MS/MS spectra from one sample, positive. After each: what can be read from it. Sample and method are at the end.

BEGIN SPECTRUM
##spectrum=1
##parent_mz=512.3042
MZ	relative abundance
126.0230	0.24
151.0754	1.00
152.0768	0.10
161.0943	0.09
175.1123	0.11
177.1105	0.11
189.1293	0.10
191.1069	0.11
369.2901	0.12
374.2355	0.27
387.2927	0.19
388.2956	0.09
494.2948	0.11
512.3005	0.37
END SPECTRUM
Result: Ion C27H46NO6S+, likely [M+H]+ of C27H45NO6S; structure open. Eluted at 6.2 min.
Ranked candidates for C27H45NO6S [M+H]+: Cc1c(O)cc2c(c1C)OC(C)(CCCC(C)CCCC(C)CCC(=O)NCCS(=O)(=O)O)CC2 (in silico) (0.17); not listed (0.83)
Peak assignments: 151.0754 C9H11O2+; 175.1123 C12H15O+; 191.1069 C12H15O2+; 374.2355 C19H36NO4S+; 387.2927 C22H43O3S+; 494.2948 C27H44NO5S+; 512.3005 precursor

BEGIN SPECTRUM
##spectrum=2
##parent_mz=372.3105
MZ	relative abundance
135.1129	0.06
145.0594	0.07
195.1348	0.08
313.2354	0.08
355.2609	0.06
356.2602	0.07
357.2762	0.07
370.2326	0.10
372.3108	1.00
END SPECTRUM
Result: Composition C21H42NO4+; not identified further. This scan alone may not settle the call. Eluted at 6.4 min.

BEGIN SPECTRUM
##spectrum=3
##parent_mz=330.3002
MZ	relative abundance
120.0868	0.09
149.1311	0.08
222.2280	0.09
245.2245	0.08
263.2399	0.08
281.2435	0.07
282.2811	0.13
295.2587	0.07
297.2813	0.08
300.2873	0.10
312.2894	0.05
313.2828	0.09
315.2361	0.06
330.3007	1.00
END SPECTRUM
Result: Best ion formula, uncertain: C19H40NO3+. Eluted at 6.5 min.

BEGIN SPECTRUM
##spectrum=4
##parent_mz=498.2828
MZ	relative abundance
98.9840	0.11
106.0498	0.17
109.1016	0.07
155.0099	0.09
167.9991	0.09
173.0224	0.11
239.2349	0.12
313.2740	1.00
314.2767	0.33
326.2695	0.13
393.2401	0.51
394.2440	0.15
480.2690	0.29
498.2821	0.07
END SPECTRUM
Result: Likely the lipid LPS 16:0 (C22H44NO9P, [M+H]+). Eluted at 6.6 min.
Peak assignments: 98.9840 H4O4P+; 106.0498 C3H8NO3+; 109.1016 C8H13+; 155.0099 C3H8O5P+; 313.2740 C19H37O3+; 326.2695 C19H36NO3+; 393.2401 C19H38O6P+; 480.2690 C22H43NO8P+; 498.2821 precursor

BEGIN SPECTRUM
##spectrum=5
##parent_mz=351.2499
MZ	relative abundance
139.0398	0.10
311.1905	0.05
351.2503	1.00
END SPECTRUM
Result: Best ion formula, uncertain: C16H35N2O6+. This scan alone may not settle the call. Eluted at 6.9 min.
Ranked candidates for C16H34N2O6 [M+H]+: OCCN1CCOCCOCCN(CCO)CCOCCOCC1 (0.25); 1,4,7,13,16,19-hexaoxa-10,22-diazacyclotetracosane, C1COCCOCCOCCNCCOCCOCCOCCN1 (0.08); not listed (0.67)
Peak assignments: 139.0398 C7H7O3+; 351.2503 precursor

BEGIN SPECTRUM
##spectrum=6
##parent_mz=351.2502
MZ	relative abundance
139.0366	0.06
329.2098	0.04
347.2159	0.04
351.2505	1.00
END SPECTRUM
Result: Best ion formula, uncertain: C19H36NaO4+. Eluted at 6.9 min.

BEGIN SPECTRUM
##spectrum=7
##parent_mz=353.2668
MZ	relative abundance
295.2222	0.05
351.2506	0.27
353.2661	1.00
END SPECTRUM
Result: Composition C19H38NaO4+; not identified further. This ion alone may not settle the call. Eluted at 6.9 min.

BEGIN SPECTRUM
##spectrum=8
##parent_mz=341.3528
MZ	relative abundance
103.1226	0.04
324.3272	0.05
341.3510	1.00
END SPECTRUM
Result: Best ion formula, uncertain: C21H45N2O+. This scan alone may not settle the call. Eluted at 6.9 min.
Peak assignments: 103.1226 C5H15N2+; 324.3272 C21H42NO+; 341.3510 precursor

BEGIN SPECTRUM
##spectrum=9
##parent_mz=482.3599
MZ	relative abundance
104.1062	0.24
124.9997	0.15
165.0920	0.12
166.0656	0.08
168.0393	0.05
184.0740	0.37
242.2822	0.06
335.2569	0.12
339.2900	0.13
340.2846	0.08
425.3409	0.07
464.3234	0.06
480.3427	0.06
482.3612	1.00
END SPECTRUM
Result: Ion C24H53NO6P+, likely [M+H]+ of C24H52NO6P; structure open. Class: Glycerophospholipids. Eluted at 7.2 min.
Peak assignments: 104.1062 C5H14NO+; 124.9997 C2H6O4P+; 184.0740 C5H15NO4P+; 335.2569 C21H35O3+; 339.2900 C21H39O3+; 425.3409 C22H50O5P+; 482.3612 precursor

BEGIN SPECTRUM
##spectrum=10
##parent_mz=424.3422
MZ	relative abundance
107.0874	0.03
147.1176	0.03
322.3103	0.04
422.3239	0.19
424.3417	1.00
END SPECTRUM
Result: Best ion formula, uncertain: C25H46NO4+. This scan alone may not settle the call. Eluted at 7.2 min.

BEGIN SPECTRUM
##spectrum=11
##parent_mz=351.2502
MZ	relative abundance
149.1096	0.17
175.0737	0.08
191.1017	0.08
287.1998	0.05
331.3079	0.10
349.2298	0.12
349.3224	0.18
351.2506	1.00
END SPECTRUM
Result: Best ion formula, uncertain: C19H36NaO4+. This ion alone may not settle the call. Eluted at 7.3 min.

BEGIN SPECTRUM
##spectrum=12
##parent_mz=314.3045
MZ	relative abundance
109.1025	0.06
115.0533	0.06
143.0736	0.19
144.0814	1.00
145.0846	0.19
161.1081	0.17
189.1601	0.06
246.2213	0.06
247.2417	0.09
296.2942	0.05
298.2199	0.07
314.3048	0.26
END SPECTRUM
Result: Best ion formula, uncertain: C19H40NO2+. This scan alone may not settle the call. Eluted at 7.4 min.

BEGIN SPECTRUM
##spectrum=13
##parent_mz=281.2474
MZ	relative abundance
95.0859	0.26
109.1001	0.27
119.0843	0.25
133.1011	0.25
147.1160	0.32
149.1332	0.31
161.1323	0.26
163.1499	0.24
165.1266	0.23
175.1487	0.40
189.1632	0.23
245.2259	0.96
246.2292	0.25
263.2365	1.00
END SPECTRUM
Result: Ion C18H33O2+, likely [M+H]+ of C18H32O2; structure open. Eluted at 7.4 min.
Peak assignments: 95.0859 C7H11+; 133.1011 C10H13+; 147.1160 C11H15+; 149.1332 C11H17+; 165.1266 C11H17O+; 245.2259 C18H29+; 263.2365 C18H31O+

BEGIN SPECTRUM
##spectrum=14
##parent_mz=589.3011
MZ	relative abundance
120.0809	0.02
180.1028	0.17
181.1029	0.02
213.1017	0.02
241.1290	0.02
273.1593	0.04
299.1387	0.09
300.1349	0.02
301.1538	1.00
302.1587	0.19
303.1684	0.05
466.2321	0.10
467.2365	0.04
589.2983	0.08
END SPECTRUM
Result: Ion C33H41N4O6+, likely [M+H]+ of C33H40N4O6; structure open. Eluted at 7.5 min.
Ranked candidates for C33H40N4O6 [M+H]+: C=CC1=C(C)C(Cc2[nH]c(Cc3[nH]c(CC4NC(=O)C(C)=C4C=C)c(C)c3CCC(=O)O)c(CCC(=O)O)c2C)NC1=O (0.30); C=CC1=C(C)C(Cc2[nH]c(Cc3[nH]c(CC4NC(=O)C(C=C)=C4C)c(C)c3CCC(=O)O)c(CCC(=O)O)c2C)NC1=O (in silico) (0.03); not listed (0.67)
Peak assignments: 180.1028 C10H14NO2+; 299.1387 C17H19N2O3+; 301.1538 C17H21N2O3+; 303.1684 C17H23N2O3+; 466.2321 C26H32N3O5+; 589.2983 precursor

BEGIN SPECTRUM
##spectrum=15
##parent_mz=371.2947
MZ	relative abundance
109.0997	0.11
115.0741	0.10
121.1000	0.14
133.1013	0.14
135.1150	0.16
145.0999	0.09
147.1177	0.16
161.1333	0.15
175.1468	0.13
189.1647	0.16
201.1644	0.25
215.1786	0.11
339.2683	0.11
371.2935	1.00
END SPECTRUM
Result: [M+H-2H2O]+ of C25H42O4; probably Methyl Deoxycholate, COC(=O)CCC(C)C1CCC2C3CCC4CC(O)CCC4(C)C3CC(O)C12C or a near isomer. Eluted at 7.6 min.

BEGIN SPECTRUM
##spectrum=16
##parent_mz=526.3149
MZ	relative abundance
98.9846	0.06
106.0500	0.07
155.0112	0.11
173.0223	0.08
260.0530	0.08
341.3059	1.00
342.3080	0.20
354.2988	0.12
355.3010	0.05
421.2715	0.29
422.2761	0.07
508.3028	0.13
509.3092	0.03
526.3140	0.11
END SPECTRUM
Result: Likely the lipid LPS 18:0 (C24H48NO9P, [M+H]+). Eluted at 7.7 min.
Peak assignments: 98.9846 H4O4P+; 106.0500 C3H8NO3+; 155.0112 C3H8O5P+; 260.0530 C6H15NO8P+; 341.3059 C21H41O3+; 354.2988 C21H40NO3+; 421.2715 C21H42O6P+; 508.3028 C24H47NO8P+; 526.3140 precursor

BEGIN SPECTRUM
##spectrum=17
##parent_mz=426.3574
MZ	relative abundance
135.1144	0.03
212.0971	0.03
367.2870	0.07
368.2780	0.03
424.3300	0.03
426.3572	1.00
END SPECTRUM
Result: Best ion formula, uncertain: C25H48NO4+. Eluted at 7.8 min.

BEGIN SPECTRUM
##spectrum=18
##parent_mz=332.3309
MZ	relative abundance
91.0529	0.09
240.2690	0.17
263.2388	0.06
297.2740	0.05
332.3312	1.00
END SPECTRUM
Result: [M]+ of C23H42N; probably Benzyl-dimethyl-tetradecylammonium, CCCCCCCCCCCCCC[N+](C)(C)Cc1ccccc1 or a near isomer. Eluted at 7.8 min.

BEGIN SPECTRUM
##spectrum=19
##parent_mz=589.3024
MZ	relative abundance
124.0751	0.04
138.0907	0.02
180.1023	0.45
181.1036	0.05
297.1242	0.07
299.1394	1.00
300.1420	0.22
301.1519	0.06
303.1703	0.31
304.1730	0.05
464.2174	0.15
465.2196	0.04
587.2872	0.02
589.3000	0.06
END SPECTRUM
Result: [M+H]+ of C33H40N4O6; a weak lead is C=CC1=C(C)C(Cc2[nH]c(Cc3[nH]c(C=C4NC(=O)C(C)=C4CC)c(C)c3CCC(=O)O)c(CCC(=O)O)c2C)NC1=O or something close to it. Eluted at 7.9 min.
Peak assignments: 124.0751 C7H10NO+; 180.1023 C10H14NO2+; 297.1242 C17H17N2O3+; 299.1394 C17H19N2O3+; 303.1703 C17H23N2O3+; 464.2174 C26H30N3O5+; 589.3000 precursor

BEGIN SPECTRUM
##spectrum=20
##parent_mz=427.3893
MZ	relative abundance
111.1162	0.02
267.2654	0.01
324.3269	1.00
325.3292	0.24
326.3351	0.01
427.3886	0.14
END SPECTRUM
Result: [M+H]+ of C25H50N2O3; a weak lead is carboxymethyl-dimethyl-[3-(octadecanoylamino)propyl]azanium, CCCCCCCCCCCCCCCCCC(=O)NCCC[N+](C)(C)CC(=O)[O-] or something close to it. Eluted at 7.9 min.
Ranked candidates for C25H50N2O3 [M+H]+: carboxymethyl-dimethyl-[3-(octadecanoylamino)propyl]azanium, CCCCCCCCCCCCCCCCCC(=O)NCCC[N+](C)(C)CC(=O)[O-] (0.69); CC(C)CCCCCCCCCCCCCCC(=O)NCCC[N+](C)(C)CC(=O)[O-] (0.06); not listed (0.25)
Peak assignments: 324.3269 C21H42NO+; 427.3886 precursor

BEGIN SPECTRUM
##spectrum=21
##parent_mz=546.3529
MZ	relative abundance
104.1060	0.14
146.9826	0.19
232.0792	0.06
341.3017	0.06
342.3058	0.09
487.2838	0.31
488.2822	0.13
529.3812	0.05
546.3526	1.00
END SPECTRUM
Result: Composition C26H54NNaO7P+; not identified further. This scan alone may not settle the call. Eluted at 8.0 min.

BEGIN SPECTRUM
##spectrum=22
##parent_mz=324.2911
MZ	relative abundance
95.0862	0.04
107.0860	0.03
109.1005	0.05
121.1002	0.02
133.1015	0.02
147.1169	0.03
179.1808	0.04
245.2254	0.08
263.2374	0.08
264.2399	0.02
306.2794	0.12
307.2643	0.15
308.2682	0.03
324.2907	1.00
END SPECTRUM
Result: Ion C20H38NO2+, likely [M+H]+ of C20H37NO2; structure open. Eluted at 8.1 min.
Peak assignments: 95.0862 C7H11+; 107.0860 C8H11+; 109.1005 C8H13+; 121.1002 C9H13+; 133.1015 C10H13+; 147.1169 C11H15+; 245.2254 C18H29+; 263.2374 C18H31O+; 306.2794 C20H36NO+; 307.2643 C20H35O2+; 324.2907 precursor

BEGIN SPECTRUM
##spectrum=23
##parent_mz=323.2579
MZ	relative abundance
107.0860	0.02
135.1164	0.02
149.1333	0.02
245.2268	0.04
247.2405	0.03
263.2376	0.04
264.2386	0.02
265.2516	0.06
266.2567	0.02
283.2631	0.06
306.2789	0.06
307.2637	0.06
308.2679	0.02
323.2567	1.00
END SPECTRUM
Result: Composition C20H35O3+; not identified further. This scan alone may not settle the call. Eluted at 8.1 min.
Peak assignments: 107.0860 C8H11+; 135.1164 C10H15+; 149.1333 C11H17+; 245.2268 C18H29+; 247.2405 C18H31+; 263.2376 C18H31O+; 265.2516 C18H33O+; 323.2567 precursor

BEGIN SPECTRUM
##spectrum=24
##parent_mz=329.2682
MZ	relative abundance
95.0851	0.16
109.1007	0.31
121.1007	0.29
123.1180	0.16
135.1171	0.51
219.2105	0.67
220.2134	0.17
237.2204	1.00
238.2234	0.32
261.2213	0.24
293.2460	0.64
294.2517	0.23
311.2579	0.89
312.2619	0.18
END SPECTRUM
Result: A weak lead: MG 16:1, C19H36O4, [M+H]+. Eluted at 8.4 min.
Peak assignments: 95.0851 C7H11+; 109.1007 C8H13+; 121.1007 C9H13+; 135.1171 C10H15+; 219.2105 C16H27+; 237.2204 C16H29O+; 261.2213 C18H29O+; 293.2460 C19H33O2+; 311.2579 C19H35O3+

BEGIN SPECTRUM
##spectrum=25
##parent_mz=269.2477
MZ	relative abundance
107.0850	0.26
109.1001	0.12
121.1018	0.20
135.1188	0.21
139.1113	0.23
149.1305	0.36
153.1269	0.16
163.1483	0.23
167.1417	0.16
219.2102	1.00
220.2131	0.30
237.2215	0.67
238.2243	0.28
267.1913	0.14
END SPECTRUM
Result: Composition C17H33O2+; not identified further. Class: Fatty Acyls. Eluted at 8.5 min.
Peak assignments: 107.0850 C8H11+; 109.1001 C8H13+; 121.1018 C9H13+; 139.1113 C9H15O+; 153.1269 C10H17O+; 219.2102 C16H27+; 237.2215 C16H29O+

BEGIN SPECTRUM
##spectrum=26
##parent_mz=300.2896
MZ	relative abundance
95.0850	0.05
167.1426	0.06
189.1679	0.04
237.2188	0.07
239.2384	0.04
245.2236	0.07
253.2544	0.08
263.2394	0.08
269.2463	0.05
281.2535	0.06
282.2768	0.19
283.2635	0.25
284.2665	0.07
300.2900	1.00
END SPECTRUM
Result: Composition C18H38NO2+; not identified further. Eluted at 8.5 min.

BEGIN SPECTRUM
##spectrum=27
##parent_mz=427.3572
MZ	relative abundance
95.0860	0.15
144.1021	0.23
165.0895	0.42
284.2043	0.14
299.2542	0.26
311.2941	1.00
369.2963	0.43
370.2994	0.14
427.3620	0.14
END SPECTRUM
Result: Composition C29H47O2+; not identified further. This scan alone may not settle the call. Eluted at 8.5 min.

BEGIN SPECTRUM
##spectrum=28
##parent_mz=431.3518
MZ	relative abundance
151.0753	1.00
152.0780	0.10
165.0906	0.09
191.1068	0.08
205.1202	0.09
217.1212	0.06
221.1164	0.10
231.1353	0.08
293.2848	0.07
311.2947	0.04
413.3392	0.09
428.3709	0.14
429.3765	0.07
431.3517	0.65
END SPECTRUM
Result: Ion C28H47O3+, likely [M+H]+ of C28H46O3; structure open. Eluted at 8.6 min.
Ranked candidates for C28H46O3 [M+H]+: Cc1c(O)cc2c(c1C)OC(C)(C(=O)CCC(C)CCCC(C)CCCC(C)C)CC2 (in silico) (0.08); Cc1c(O)cc2c(c1C)OC(C)(CCCC(C)CCCC(C)CCCC(C)C)CC2=O (0.04); not listed (0.88)
Peak assignments: 151.0753 C9H11O2+; 165.0906 C10H13O2+; 191.1068 C12H15O2+; 217.1212 C14H17O2+; 221.1164 C13H17O3+; 293.2848 C20H37O+; 311.2947 C20H39O2+; 413.3392 C28H45O2+; 431.3517 precursor

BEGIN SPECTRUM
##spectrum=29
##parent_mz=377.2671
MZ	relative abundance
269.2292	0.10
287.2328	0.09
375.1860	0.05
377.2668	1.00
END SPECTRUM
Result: Best ion formula, uncertain: C21H38NaO4+. This scan alone may not settle the call. Eluted at 8.6 min.

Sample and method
Organism: Homo sapiens
Instrument: maXis
Study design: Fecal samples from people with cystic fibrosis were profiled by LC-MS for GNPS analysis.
Clinical group: cystic fibrosis
Material: feces
Study: CF Fecal study
MassIVE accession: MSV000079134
